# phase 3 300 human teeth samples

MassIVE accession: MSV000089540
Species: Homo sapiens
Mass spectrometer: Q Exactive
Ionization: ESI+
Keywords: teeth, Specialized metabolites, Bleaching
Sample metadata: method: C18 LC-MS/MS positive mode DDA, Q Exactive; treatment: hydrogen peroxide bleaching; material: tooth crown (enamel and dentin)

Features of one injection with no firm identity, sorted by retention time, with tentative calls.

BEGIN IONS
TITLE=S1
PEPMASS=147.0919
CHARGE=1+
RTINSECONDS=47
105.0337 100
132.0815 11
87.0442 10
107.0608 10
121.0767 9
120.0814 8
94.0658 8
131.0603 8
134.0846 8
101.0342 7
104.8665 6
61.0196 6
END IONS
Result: Tentative composition C9H11N2+. A better scan would help confirm this. Some main peaks are unassigned, so the spectrum may be mixed.

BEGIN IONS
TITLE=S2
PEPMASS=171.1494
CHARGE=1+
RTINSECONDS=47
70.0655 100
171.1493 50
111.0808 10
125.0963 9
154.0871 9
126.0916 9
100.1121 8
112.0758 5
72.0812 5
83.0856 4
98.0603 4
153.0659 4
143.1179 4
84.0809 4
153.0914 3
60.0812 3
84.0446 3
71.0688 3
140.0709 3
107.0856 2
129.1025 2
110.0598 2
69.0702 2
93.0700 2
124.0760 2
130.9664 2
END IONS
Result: Ion C9H19N2O+, likely [M+H]+ of C9H18N2O; structure open. Confidence 0.80.
Assigned peaks: 70.0655 C4H8N+; 72.0812 C4H10N+ loss of C5H9NO; 83.0856 C6H11+ loss of C3H8N2O; 98.0603 C5H8NO+ loss of C4H11N; 100.1121 C6H14N+ loss of C3H5NO; 111.0808 C7H11O+ loss of C2H8N2; 112.0758 C6H10NO+ loss of C3H9N; 125.0963 C8H13O+ loss of CH6N2; 126.0916 C7H12NO+ loss of C2H7N; 171.1493 precursor

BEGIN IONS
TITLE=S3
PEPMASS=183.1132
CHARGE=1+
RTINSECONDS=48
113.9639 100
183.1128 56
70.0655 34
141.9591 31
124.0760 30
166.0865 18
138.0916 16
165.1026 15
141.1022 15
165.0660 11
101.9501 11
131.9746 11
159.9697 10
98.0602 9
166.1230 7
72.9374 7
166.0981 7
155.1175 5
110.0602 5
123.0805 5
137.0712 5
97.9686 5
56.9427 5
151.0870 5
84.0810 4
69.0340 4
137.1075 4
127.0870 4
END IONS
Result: Tentative composition C9H15N2O2+. A better scan would help confirm this.

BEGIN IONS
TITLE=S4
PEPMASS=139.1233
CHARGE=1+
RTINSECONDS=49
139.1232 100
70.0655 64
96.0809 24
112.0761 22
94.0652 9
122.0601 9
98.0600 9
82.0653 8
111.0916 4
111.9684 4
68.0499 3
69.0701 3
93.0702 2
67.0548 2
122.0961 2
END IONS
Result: Tentative composition C8H15N2+. Confidence 0.77.
Assigned peaks: 68.0499 C4H6N+ loss of C4H9N; 69.0701 C5H9+ loss of C3H6N2; 70.0655 C4H8N+ loss of C4H7N; 82.0653 C5H8N+ loss of C3H7N; 94.0652 C6H8N+ loss of C2H7N; 96.0809 C6H10N+ loss of C2H5N; 111.0916 C6H11N2+ loss of C2H4; 139.1232 precursor

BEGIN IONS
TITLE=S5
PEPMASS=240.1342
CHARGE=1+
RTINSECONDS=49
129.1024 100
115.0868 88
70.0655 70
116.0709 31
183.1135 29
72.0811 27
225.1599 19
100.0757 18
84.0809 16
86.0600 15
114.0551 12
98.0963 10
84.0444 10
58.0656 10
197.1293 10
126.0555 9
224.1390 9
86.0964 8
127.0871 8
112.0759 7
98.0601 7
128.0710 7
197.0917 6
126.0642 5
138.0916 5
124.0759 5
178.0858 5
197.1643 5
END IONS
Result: Ion formula C11H18N3O3+; adduct and structure open. A better scan would help confirm this. Confidence 0.93.
Chance of each structure for C11H17N3O3 [M+H]+: O=C1CCC(C(=O)NCC(=O)N2CCCC2)N1 (0.17); not listed (0.83)
Assigned peaks: 58.0656 C3H8N+; 70.0655 C4H8N+; 72.0811 C4H10N+; 84.0444 C4H6NO+; 84.0809 C5H10N+; 86.0600 C4H8NO+; 86.0964 C5H12N+; 98.0601 C5H8NO+; 98.0963 C6H12N+; 100.0757 C5H10NO+; 112.0759 C6H10NO+; 114.0551 C5H8NO2+; 115.0868 C5H11N2O+; 116.0709 C5H10NO2+; 124.0759 C7H10NO+; 126.0555 C6H8NO2+; 127.0871 C6H11N2O+; 128.0710 C6H10NO2+; 129.1024 C6H13N2O+; 138.0916 C8H12NO+; 178.0858 C10H12NO2+ loss of CH6N2O; 183.1135 C9H15N2O2+ loss of C2H3NO; 197.0917 C9H13N2O3+ loss of C2H5N; 197.1293 C10H17N2O2+ loss of HNCO

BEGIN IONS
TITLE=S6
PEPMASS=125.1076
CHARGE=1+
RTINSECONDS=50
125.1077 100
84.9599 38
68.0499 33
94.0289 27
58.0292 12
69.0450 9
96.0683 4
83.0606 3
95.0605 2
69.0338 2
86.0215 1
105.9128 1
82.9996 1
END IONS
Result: Tentative composition C7H13N2+. A better scan would help confirm this.

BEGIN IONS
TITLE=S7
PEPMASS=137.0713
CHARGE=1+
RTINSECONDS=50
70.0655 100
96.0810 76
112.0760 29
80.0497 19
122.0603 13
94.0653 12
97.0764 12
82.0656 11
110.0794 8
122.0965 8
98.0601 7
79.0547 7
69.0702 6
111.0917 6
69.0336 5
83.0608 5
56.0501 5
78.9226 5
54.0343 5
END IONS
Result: Tentative composition C7H9N2O+. Confidence 0.54.
Chance of each structure for C7H10N2O2 [M+H-H2O]+: Cyclo-prolylglycine, O=C1NCC(=O)N2CCCC12 (0.27); not listed (0.73)
Assigned peaks: 54.0343 C3H4N+ loss of C4H5NO; 56.0501 C3H6N+ loss of C4H3NO; 69.0336 C4H5O+ loss of C3H4N2; 69.0702 C5H9+ loss of C2N2O; 70.0655 C4H8N+ loss of C3HNO; 79.0547 C6H7+ loss of CH2N2O; 80.0497 C5H6N+ loss of C2H3NO; 82.0656 C5H8N+ loss of C2HNO; 83.0608 C4H7N2+ loss of C3H2O; 94.0653 C6H8N+ loss of HNCO; 98.0601 C5H8NO+ loss of C2HN

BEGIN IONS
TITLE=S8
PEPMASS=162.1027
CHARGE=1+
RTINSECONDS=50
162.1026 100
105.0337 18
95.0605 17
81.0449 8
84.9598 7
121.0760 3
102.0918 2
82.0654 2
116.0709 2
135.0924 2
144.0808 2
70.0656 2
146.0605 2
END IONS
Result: Ion formula C9H12N3+; adduct and structure open. Confidence 0.97.
Assigned peaks: 70.0656 C4H8N+ loss of C5H4N2; 81.0449 C4H5N2+ loss of C5H7N; 82.0654 C5H8N+ loss of C4H4N2; 95.0605 C5H7N2+ loss of C4H5N; 121.0760 C7H9N2+ loss of C2H3N; 135.0924 C8H11N2+ loss of HCN; 162.1026 precursor
